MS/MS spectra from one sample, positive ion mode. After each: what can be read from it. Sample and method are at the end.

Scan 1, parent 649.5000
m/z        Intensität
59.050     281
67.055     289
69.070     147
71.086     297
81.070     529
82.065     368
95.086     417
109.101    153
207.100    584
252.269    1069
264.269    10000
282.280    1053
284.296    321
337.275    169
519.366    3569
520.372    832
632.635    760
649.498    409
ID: The ion is C37H70NaO7+. This ion alone may not settle the call. Some main peaks are unassigned, so the spectrum may be mixed. Observed at 6.4 min.

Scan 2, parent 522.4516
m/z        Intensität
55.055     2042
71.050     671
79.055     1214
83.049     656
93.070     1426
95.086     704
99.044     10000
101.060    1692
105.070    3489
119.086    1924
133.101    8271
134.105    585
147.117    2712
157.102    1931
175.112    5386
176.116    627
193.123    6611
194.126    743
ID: Candidate ion formulas, none certain: C32H60NO4+ 0.68. Assuming C32H60NO4+: fragments: 193.123 C12H17O2+, 175.112 C12H15O+, 157.102 C12H13+, 147.117 C11H15+, 133.101 C10H13+, 119.086 C9H11+, 105.070 C8H9+, 101.060 C5H9O2+, 99.044 C5H7O2+, 95.086 C7H11+, 93.070 C7H9+, 83.049 C5H7O+, 79.055 C6H7+, 71.050 C4H7O+, 55.055 C4H7+. Observed at 6.5 min.

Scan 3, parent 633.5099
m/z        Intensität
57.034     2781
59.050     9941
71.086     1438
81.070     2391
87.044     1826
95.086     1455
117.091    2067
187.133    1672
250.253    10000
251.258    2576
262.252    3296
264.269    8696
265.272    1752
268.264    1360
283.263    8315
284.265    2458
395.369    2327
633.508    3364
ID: Tentative composition C39H69O6+. A better scan would help confirm this. (p = 0.89). Observed at 6.4 min.
Peak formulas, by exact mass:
  57.034 C3H5O+
  59.050 C3H7O+
  71.086 C5H11+
  81.070 C6H9+
  87.044 C4H7O2+
  95.086 C7H11+
  117.091 C6H13O2+
  187.133 C10H19O3+
  283.263 C18H35O2+
  395.369 C29H47+
  633.508 C39H69O6+ precursor

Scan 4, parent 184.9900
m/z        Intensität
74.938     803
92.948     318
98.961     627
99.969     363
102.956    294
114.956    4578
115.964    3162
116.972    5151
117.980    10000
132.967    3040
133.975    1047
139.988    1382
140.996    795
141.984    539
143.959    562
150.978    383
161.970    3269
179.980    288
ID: Likely inorganic or metal-containing ion. (p = 0.80). Observed at 6.4 min.

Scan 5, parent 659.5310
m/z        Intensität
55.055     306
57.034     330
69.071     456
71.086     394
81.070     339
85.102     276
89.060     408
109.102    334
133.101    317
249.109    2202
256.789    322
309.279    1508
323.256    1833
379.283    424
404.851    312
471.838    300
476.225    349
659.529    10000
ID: Low-mass fragments fit 133.101 C10H13+, 109.102 C8H13+, 89.060 C4H9O2+, 85.102 C6H13+, 81.070 C6H9+, 71.086 C5H11+, 69.071 C5H9+, 57.034 C3H5O+, 55.055 C4H7+. Often a marker: 89.060 (polyethylene glycol unit); isomers are possible. Observed at 6.4 min.

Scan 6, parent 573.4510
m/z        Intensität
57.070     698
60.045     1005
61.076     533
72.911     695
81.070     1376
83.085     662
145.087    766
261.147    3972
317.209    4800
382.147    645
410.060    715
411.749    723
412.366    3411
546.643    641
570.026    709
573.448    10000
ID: Tentative composition C36H61O5+. A better scan would help confirm this. Observed at 6.4 min.

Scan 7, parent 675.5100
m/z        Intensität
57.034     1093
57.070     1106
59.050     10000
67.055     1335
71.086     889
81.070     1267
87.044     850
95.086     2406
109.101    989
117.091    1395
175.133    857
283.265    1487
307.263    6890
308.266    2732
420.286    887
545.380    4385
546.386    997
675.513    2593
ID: Low-mass fragments fit 109.101 C8H13+, 95.086 C7H11+, 87.044 C4H7O2+, 81.070 C6H9+, 71.086 C5H11+, 67.055 C5H7+, 59.050 C3H7O+, 57.070 C4H9+, 57.034 C3H5O+. Candidate ion formulas, none certain: C41H72O5P+ 0.17. Observed at 6.4 min.

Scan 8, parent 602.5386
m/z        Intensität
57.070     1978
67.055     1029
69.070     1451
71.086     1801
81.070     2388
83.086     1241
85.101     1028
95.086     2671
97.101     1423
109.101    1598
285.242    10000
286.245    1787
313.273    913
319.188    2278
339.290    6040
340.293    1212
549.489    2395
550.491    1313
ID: Low-mass fragments fit 109.101 C8H13+, 97.101 C7H13+, 95.086 C7H11+, 85.101 C6H13+, 83.086 C6H11+, 81.070 C6H9+, 71.086 C5H11+, 69.070 C5H9+, 67.055 C5H7+, 57.070 C4H9+. Candidate ion formulas, none certain: C35H72NO6+ 0.11. Observed at 6.3 min.

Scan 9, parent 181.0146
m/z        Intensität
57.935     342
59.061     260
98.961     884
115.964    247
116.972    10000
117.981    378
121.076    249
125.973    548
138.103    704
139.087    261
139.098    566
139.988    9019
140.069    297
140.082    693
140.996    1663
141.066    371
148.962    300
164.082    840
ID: Reads as nickel adduct ion (NiC6H9N3+). (p = 0.54). Observed at 6.5 min.

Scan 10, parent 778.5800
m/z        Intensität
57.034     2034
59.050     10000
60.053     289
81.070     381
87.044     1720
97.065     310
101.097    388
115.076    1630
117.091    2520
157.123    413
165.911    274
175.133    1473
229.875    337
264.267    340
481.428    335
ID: Probably HexCer 37:2;O3, C43H81NO9, as [M+Na]+. This ion alone may not settle the call. (p = 0.80). Observed at 6.4 min.
Peak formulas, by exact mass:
  57.034 C3H5O+
  59.050 C3H7O+
  87.044 C4H7O2+
  115.076 C6H11O2+
  117.091 C6H13O2+
  157.123 C9H17O2+
  175.133 C9H19O3+

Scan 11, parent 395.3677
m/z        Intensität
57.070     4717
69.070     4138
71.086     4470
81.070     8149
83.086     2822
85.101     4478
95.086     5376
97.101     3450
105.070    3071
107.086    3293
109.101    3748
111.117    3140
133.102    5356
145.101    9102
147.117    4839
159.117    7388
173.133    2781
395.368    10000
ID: C29H47+; most likely C29H50O2 as [M+H-2H2O]+. No structure assigned. (p = 0.86). Observed at 6.4 min.
Peak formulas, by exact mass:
  57.070 C4H9+
  69.070 C5H9+
  71.086 C5H11+
  81.070 C6H9+
  83.086 C6H11+
  85.101 C6H13+
  95.086 C7H11+
  97.101 C7H13+
  105.070 C8H9+
  107.086 C8H11+
  109.101 C8H13+
  111.117 C8H15+
  133.102 C10H13+
  145.101 C11H13+
  147.117 C11H15+
  159.117 C12H15+
  173.133 C13H17+
  395.368 C29H47+ precursor

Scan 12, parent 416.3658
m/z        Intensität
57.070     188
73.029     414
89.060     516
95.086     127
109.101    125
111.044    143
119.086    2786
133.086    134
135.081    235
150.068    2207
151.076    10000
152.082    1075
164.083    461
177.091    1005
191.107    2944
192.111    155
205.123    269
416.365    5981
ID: Low-mass fragments fit 119.086 C9H11+, 89.060 C4H9O2+. Observed at 6.4 min.

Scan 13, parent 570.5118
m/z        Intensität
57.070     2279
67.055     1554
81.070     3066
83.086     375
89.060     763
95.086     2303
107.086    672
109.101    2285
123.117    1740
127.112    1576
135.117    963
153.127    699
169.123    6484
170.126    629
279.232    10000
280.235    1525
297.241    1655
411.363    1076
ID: Tentative composition C34H68NO5+. (p = 0.59). Observed at 6.4 min.
Peak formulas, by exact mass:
  57.070 C4H9+
  67.055 C5H7+
  81.070 C6H9+
  95.086 C7H11+
  107.086 C8H11+
  109.101 C8H13+
  123.117 C9H15+
  127.112 C8H15O+
  135.117 C10H15+
  153.127 C10H17O+
  169.123 C10H17O2+
  279.232 C18H31O2+
  297.241 C18H33O3+

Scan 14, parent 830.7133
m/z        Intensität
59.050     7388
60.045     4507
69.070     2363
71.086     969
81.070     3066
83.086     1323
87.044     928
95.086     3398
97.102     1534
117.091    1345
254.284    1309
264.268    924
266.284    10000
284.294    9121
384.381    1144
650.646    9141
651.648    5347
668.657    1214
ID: Tentatively the lipid HexCer 42:0;O3 (C48H95NO9, [M+H]+). (p = 0.53). Observed at 6.4 min.
Peak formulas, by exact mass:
  59.050 C3H7O+
  60.045 C2H6NO+
  69.070 C5H9+
  71.086 C5H11+
  81.070 C6H9+
  83.086 C6H11+
  87.044 C4H7O2+
  95.086 C7H11+
  97.102 C7H13+
  117.091 C6H13O2+
  254.284 C17H36N+
  264.268 C18H34N+
  266.284 C18H36N+
  284.294 C18H38NO+
  650.646 C42H84NO3+
  651.648 C46H83O+
  668.657 C42H86NO4+

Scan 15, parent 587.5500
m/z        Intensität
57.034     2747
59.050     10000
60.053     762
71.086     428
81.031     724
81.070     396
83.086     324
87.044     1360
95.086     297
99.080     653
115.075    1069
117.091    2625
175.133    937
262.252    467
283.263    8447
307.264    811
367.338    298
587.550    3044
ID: [M+Na]+ of C36H72N2O2; probably N-[2-(hexadecanoylamino)ethyl]octadecanamide, CCCCCCCCCCCCCCCCCC(=O)NCCNC(=O)CCCCCCCCCCCCCCC or a near isomer. This ion alone may not settle the call. (p = 0.70). Observed at 6.4 min.
Peak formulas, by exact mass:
  57.034 C3H5O+
  59.050 C3H7O+
  71.086 C5H11+
  81.031 C3H6NaO+
  87.044 C4H7O2+
  99.080 C6H11O+
  115.075 C6H11O2+
  117.091 C6H13O2+
  283.263 C18H35O2+
  307.264 C20H35O2+
  587.550 C36H72N2NaO2+ precursor

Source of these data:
Organism: Homo sapiens
Mass spectrometer: Q Exactive
Sample: extract: ethanol-water (9:1); method: C18 reverse phase, positive ESI, Q Exactive; time: day 4; material: feces
